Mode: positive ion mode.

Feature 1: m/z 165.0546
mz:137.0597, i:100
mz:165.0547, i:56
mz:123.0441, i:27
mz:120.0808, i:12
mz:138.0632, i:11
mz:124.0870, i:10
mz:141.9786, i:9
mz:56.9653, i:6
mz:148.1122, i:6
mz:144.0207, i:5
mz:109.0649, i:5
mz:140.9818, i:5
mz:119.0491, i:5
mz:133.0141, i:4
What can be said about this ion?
Mass differences fit CO to 137.0597, C2H2O to 123.0441. Formula candidates: C9H9O3+ (score 0.92, explains 49%). Assuming C9H9O3+: peaks explained: 137.0597 C8H9O2+, 123.0441 C7H7O2+, 119.0491 C8H7O+, 109.0649 C7H9O+. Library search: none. tR 74 s.

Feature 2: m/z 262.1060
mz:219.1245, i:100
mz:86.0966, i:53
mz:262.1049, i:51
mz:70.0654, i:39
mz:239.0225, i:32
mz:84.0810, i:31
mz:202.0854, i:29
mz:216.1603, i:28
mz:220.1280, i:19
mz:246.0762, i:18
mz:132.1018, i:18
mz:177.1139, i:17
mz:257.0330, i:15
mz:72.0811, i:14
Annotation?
Likely formula C12H17NO4 ([M+Na]+, ion C12H17NNaO4+). (p = 0.71). tR 74 s.
Chance of each structure for C12H17NO4 [M+Na]+: Methyldopate, CCOC(=O)C(C)(N)Cc1ccc(O)c(O)c1: 0.17; something else: 0.83
Peak assignments: m/z 70.0654 C4H8N+; m/z 72.0811 C4H10N+; m/z 84.0810 C5H10N+; m/z 86.0966 C5H12N+; m/z 132.1018 C6H14NO2+; m/z 177.1139 C11H15NO+•; m/z 202.0854 C12H12NO2+; m/z 262.1049 C12H17NNaO4+ precursor

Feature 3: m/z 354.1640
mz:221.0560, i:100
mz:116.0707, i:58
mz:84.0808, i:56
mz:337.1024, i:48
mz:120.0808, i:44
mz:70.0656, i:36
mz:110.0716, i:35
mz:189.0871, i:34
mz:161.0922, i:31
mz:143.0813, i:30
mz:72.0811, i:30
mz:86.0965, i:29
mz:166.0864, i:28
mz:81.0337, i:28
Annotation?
[M+H]+ of C16H23N3O6; a weak lead is Phe-Thr-Ser, CC(O)C(NC(=O)C(N)Cc1ccccc1)C(=O)NC(CO)C(=O)O or something close to it. (p = 0.50). tR 74 s.
Peak assignments: m/z 70.0656 C4H8N+; m/z 72.0811 C4H10N+; m/z 81.0337 C5H5O+; m/z 84.0808 C5H10N+; m/z 86.0965 C5H12N+; m/z 110.0716 C5H8N3+; m/z 116.0707 C5H10NO2+; m/z 120.0808 C8H10N+; m/z 143.0813 C6H11N2O2+; m/z 161.0922 C6H13N2O3+; m/z 166.0864 C9H12NO2+; m/z 189.0871 C7H13N2O4+; m/z 221.0560 C10H9N2O4+

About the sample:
Sample origin: Mus musculus
Acquired on: Q Exactive
Study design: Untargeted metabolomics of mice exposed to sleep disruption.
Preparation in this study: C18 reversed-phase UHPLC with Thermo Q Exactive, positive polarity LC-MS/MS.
Sample metadata: treatment: sleep disruption (group not specified); strain: C57BL/6N; method: C18 reversed-phase UHPLC, positive mode, Q Exactive
Title: ONR MouseStudy
Accession: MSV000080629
